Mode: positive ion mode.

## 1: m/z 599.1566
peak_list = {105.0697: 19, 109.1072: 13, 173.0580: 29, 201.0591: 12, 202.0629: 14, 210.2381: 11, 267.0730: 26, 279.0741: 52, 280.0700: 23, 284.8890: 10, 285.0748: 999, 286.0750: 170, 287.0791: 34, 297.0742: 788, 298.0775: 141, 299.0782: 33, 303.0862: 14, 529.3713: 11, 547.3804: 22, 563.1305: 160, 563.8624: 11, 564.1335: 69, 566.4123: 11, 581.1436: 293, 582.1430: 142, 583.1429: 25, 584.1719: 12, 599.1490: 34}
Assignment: Ion C33H27O11+, likely [M+H]+ of C33H26O11; structure open. Confidence 0.76. Eluted at 1149 s.
Peak assignments: 285.0748 = C16H13O5+; 297.0742 = C17H13O5+; 563.1305 = C33H23O9+ loss of 2 H2O; 581.1436 = C33H25O10+ loss of H2O; 599.1490 = precursor
Ranked candidates for C33H26O11 [M+H]+: Cc1cc(=O)c2c(Cc3cc(O)c(Cc4c(O)cc(Cc5cccc6c5C(=O)CC(C)(O)O6)oc4=O)c(=O)o3)cccc2o1 (18%); not listed (82%)

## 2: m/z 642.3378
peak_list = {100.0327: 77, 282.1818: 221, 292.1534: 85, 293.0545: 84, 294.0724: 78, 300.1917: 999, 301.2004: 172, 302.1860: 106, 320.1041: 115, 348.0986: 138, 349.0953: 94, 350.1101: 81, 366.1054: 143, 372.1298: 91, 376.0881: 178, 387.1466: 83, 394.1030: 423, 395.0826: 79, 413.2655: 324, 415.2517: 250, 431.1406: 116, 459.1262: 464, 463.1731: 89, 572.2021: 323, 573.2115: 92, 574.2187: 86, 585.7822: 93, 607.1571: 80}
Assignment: Candidate ion formulas, none certain: C32H53NO10P+ (score 0.09, explains 83%). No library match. Eluted at 1270 s.

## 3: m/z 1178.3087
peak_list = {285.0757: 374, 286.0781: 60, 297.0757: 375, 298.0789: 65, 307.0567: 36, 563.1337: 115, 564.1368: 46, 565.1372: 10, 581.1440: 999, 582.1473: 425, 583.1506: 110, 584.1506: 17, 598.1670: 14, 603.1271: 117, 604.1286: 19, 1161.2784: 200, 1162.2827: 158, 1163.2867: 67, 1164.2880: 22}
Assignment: The ion is C66H52NO20+. Another ion of the same compound would help confirm this. Much of the strong signal is not assigned to this ion. Eluted at 1257 s.

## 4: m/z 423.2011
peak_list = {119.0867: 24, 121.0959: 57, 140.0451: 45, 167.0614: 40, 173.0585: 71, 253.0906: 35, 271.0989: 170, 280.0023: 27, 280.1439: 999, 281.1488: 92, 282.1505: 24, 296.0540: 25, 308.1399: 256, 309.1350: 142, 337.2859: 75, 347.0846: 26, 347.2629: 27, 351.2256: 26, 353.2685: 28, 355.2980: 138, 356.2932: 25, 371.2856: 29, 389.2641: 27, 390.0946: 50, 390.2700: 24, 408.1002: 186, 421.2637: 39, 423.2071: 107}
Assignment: Ion C23H27N4O4+, likely [M+H]+ of C23H26N4O4; structure open. A better scan would help confirm this. Confidence 0.79. Eluted at 1141 s.
Peak assignments: 121.0959 = C4H13N2O2+; 140.0451 = C5H6N3O2+; 173.0585 = C11H9O2+; 280.1439 = C17H18N3O+; 308.1399 = C18H18N3O2+
Ranked candidates for C23H26N4O4 [M+H]+: CCC(C)C(NC(=O)c1cc2c(cn1)[nH]c1ccccc12)C(=O)N1CCCC1C(=O)O (13%); CC(C)CC(NC(=O)c1cc2c(cn1)[nH]c1ccccc12)C(=O)N1CCCC1C(=O)O (11%); not listed (76%)

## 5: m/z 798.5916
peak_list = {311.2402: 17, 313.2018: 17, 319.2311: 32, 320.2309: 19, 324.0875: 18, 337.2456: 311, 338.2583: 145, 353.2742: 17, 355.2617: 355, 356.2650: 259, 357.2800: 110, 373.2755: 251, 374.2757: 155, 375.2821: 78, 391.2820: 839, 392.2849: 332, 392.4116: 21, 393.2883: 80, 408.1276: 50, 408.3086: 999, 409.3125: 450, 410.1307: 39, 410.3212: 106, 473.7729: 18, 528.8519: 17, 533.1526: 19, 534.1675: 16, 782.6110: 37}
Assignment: Tentatively 3a,7k-chenodeoxy-cholic-acid, CC(CCC(=O)O)C1CCC2C3C(=O)CC4CC(O)CCC4(C)C3CCC12C (C24H38O4, [2M+NH4]+). Another ion of the same compound would help confirm this. Confidence 0.53. Eluted at 1095 s.
Peak assignments: 355.2617 = C24H35O2+; 357.2800 = C24H37O2+; 391.2820 = C24H39O4+; 408.3086 = C24H42NO4+; 410.3212 = C24H44NO4+

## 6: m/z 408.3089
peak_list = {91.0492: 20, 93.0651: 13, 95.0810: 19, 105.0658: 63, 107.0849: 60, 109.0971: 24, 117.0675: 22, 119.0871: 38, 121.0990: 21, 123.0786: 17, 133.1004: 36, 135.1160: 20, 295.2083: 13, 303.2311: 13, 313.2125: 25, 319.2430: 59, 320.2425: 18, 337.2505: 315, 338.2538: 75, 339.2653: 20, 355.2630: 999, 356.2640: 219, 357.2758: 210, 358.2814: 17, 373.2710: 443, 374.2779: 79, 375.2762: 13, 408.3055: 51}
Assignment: Ion C24H42NO4+, likely [M+NH4]+ of C24H38O4; structure open. Confidence 0.99. Eluted at 1235 s.
Peak assignments: 107.0849 = C8H11+; 319.2430 = C24H31+ loss of H11NO4; 337.2505 = C24H33O+ loss of H9NO3; 355.2630 = C24H35O2+ loss of 2 H2O + NH3; 373.2710 = C24H37O3+ loss of H2O + NH3; 408.3055 = precursor
Ranked candidates for C24H38O4 [M+NH4]+: 3a,7k-chenodeoxy-cholic-acid, CC(CCC(=O)O)C1CCC2C3C(=O)CC4CC(O)CCC4(C)C3CCC12C (30%); 12alpha-hydroxy-3-oxo-5beta-cholan-24-oate, CC(CCC(=O)O)C1CCC2C3CCC4CC(=O)CCC4(C)C3CC(O)C12C (17%); CC(CCC(=O)O)C1CCC2C3CC(=O)C4CC(O)CCC4(C)C3CCC12C (5%); not listed (48%)

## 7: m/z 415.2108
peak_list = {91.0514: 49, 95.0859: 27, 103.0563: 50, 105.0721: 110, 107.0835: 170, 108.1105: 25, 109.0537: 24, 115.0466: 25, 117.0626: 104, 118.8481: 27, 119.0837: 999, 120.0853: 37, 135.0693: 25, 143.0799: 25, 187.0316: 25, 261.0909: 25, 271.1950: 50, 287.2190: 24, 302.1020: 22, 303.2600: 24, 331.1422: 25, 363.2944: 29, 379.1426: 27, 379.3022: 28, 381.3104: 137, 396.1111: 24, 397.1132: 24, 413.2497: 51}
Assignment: Best ion formula, uncertain: C24H31O6+. Confidence 0.81. Eluted at 1166 s.
Peak assignments: 107.0835 = C8H11+; 119.0837 = C9H11+
Ranked candidates for C24H32O7 [M+H-H2O]+: Gelomulide O, CC(=O)OC1CC(OC(C)=O)C2(C)C(CCC34OC3C3=C(C)C(=O)OC3CC42)C1(C)C (30%); not listed (70%)

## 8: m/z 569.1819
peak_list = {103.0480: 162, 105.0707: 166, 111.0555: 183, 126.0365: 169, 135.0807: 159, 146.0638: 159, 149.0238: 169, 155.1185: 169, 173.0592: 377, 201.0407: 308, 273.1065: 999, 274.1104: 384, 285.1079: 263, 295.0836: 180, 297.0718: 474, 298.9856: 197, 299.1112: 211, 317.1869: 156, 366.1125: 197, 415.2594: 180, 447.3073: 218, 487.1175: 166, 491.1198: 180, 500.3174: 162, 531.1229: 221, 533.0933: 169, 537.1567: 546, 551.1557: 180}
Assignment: Neutral losses: CH4O to 537.1567. Small ions: 155.1185 C8H15N2O+, 111.0555 C5H7N2O+, 103.0480 C3H7N2O2+. No formula scored well. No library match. Eluted at 1209 s.

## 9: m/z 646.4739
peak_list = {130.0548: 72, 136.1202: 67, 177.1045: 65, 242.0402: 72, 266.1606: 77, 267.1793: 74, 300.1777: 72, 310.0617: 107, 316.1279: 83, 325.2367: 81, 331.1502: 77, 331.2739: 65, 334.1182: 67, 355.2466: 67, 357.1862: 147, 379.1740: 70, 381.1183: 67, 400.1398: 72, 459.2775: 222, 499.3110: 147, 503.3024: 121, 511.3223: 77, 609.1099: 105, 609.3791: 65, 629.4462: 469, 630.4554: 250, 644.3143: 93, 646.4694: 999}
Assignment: Neutral losses: NH3 to 629.4462. No formula scored well. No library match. Eluted at 1287 s.

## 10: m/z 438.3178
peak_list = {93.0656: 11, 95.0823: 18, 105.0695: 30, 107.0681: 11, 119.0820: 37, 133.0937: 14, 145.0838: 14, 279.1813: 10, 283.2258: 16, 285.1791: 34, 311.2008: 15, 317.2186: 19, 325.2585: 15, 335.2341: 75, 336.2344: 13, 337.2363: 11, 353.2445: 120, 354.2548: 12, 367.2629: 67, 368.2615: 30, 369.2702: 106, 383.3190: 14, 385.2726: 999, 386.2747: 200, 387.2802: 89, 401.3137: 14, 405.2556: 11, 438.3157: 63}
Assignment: Tentatively COC(=O)CCC(C)C1CCC2C3C(O)CC4CC(=O)CCC4(C)C3CC(O)C12C (C25H40O5, [M+NH4]+). Confidence 0.53. Eluted at 1238 s.
Peak assignments: 335.2341 = C24H31O+; 353.2445 = C24H33O2+ loss of CH11NO3; 367.2629 = C25H35O2+ loss of H9NO3; 385.2726 = C25H37O3+ loss of 2 H2O + NH3; 438.3157 = precursor
Ranked candidates for C25H40O5 [M+NH4]+: COC(=O)CCC(C)C1CCC2C3C(O)CC4CC(=O)CCC4(C)C3CC(O)C12C (53%); not listed (47%)

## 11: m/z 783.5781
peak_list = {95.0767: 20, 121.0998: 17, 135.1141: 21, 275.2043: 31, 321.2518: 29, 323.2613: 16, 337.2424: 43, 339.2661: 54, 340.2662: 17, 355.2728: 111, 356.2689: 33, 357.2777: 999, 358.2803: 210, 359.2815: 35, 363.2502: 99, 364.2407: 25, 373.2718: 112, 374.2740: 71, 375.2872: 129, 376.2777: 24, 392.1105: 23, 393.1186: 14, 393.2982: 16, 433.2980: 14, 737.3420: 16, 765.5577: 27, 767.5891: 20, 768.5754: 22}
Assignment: Tentatively CC(CCC(=O)O)C1CCC2C3C(O)CC4CC(OC(=O)CCC(C)C5CCC6C7C(O)CC8CC(O)CCC8(C)C7CC(O)C56C)CCC4(C)C3CCC12C or a related isomer (C48H78O8, [M+H]+). Confidence 0.50. Eluted at 1234 s.
Peak assignments: 339.2661 = C24H35O+; 357.2777 = C24H37O2+; 363.2502 = C22H35O4+; 373.2718 = C24H37O3+; 375.2872 = C24H39O3+
Ranked candidates for C48H78O8 [M+H]+: CC(CCC(=O)O)C1CCC2C3C(O)CC4CC(OC(=O)CCC(C)C5CCC6C7C(O)CC8CC(O)CCC8(C)C7CC(O)C56C)CCC4(C)C3CCC12C (38%); CC(CCC(=O)OC1CCC2(C)C(C1)CC(O)C1C2CC(O)C2(C)C(C(C)CCC(=O)O)CCC12)C1CCC2C3CCC4CC(O)CCC4(C)C3CC(O)C12C (10%); CC(CCC(=O)OC1CCC2(C)C(C1)CC(O)C1C2CC(O)C2(C)C(C(C)CCC(=O)O)CCC12)C1CCC2C3C(O)CC4CC(O)CCC4(C)C3CCC12C (7%); not listed (45%)

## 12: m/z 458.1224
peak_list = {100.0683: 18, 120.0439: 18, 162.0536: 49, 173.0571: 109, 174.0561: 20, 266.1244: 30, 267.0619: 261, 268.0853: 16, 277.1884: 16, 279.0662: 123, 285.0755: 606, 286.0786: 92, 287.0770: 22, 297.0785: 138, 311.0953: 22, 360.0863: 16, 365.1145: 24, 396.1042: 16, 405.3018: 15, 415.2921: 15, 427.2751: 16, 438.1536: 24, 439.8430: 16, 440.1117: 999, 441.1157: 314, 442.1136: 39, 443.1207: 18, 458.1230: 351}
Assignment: Neutral losses: H2O to 440.1117. Candidate ion formulas, none certain: C18H24N3O9S+ (score 0.40, explains 88%). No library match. Eluted at 1212 s.

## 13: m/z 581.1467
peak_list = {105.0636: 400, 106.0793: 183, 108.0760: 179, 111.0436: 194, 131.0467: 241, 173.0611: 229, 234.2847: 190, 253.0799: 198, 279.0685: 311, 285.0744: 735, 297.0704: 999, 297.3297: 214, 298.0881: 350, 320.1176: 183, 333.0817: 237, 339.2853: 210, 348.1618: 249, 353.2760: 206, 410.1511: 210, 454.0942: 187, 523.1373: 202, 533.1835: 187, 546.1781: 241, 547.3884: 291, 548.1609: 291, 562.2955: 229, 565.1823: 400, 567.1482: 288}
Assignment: Best ion formula, uncertain: C33H25O10+. Another ion of the same compound would help confirm this. Much of the strong signal is not assigned to this ion. Eluted at 1148 s.

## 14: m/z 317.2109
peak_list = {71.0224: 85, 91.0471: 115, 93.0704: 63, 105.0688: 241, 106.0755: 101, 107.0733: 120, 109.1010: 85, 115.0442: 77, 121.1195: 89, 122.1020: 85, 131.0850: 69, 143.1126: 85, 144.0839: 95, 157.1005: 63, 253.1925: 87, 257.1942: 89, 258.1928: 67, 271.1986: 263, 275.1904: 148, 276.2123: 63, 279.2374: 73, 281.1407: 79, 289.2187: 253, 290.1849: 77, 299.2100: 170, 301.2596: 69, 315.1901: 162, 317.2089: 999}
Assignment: Best ion formula, uncertain: C20H29O3+. Eluted at 1289 s.

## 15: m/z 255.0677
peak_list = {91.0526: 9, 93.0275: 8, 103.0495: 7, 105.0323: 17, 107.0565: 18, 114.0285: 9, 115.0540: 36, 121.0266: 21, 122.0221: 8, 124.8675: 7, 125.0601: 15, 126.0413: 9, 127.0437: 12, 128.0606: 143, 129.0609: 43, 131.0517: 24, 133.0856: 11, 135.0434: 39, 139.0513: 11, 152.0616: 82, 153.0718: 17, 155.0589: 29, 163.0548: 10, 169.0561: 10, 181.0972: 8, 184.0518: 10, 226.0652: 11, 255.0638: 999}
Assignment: Best ion formula, uncertain: C15H11O4+. Confidence 0.59. Eluted at 1163 s.
Peak assignments: 91.0526 = C7H7+; 105.0323 = C7H5O+; 115.0540 = C9H7+; 121.0266 = C7H5O2+; 135.0434 = C8H7O2+; 163.0548 = C13H7+ loss of C2H4O4; 255.0638 = precursor

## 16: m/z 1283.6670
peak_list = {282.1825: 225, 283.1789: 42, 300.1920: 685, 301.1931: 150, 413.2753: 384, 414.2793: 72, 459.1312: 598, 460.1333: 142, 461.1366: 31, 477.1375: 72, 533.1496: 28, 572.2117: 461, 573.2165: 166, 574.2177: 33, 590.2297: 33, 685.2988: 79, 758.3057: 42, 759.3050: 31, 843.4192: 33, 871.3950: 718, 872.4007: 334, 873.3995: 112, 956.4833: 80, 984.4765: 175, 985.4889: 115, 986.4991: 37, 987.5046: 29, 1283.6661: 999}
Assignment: Tentatively Actinomycin Pip 2, Cc1c2oc3c(C)ccc(C(=O)NC4C(O)=NC(C(C)C)C(=O)N5CCCCC5C(=O)N(C)CC(=O)N(C)C(C(C)C)C(=O)OC4C)c3nc-2c(C(=O)NC2C(O)=NC(C(C)C)C(=O)N3CCCCC3C(=O)N(C)CC(=O)N(C)C(C(C)C)C(=O)OC2C)c(N)c1=O or a related isomer (C64H90N12O16, [M+H]+). Confidence 0.51. Eluted at 1269 s.
Peak assignments: 283.1789 = C18H23N2O+; 1283.6661 = precursor

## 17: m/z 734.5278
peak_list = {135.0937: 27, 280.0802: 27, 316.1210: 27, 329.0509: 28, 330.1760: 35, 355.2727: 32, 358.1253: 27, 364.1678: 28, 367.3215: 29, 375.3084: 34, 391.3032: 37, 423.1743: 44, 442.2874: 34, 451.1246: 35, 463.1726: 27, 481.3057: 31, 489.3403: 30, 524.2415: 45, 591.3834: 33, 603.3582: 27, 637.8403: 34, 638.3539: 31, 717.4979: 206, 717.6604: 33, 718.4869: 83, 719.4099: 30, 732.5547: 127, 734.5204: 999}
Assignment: Neutral losses: NH3 to 717.4979. No formula scored well. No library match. Eluted at 1282 s.

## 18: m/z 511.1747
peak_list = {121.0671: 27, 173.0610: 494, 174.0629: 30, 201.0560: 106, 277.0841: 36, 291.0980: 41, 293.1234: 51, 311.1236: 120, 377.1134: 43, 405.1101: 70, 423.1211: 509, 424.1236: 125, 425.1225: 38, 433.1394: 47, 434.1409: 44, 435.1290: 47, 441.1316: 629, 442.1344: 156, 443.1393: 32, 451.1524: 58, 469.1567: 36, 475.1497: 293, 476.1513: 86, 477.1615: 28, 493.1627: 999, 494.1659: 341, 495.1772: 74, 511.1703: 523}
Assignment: Neutral losses: H2O to 493.1627, 2 H2O to 475.1497. Candidate ion formulas, none certain: C23H31N2O9S+ (score 0.13, explains 96%). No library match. Eluted at 1268 s.

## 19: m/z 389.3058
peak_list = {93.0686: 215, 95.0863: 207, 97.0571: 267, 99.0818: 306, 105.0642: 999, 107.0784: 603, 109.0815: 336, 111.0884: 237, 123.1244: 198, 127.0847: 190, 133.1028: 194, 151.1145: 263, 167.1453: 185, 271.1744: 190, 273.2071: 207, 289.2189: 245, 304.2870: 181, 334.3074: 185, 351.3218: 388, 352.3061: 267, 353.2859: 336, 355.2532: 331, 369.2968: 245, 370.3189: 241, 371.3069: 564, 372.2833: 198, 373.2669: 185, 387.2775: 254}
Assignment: Neutral losses: HF to 369.2968. Small ions: 105.0642 C3H9N2O2+, 95.0863 C7H11+. No formula scored well. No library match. Eluted at 1262 s.

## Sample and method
Species: Bacteria (unidentified marine isolate)
Acquired on: micrOTOF-Q II
Run details: method: C18 reverse phase, ESI positive, micrOTOF-Q II; insecticidal activity class: B; medium: A1 liquid medium; extract: ethyl acetate; material: bacterial culture extract
Dataset: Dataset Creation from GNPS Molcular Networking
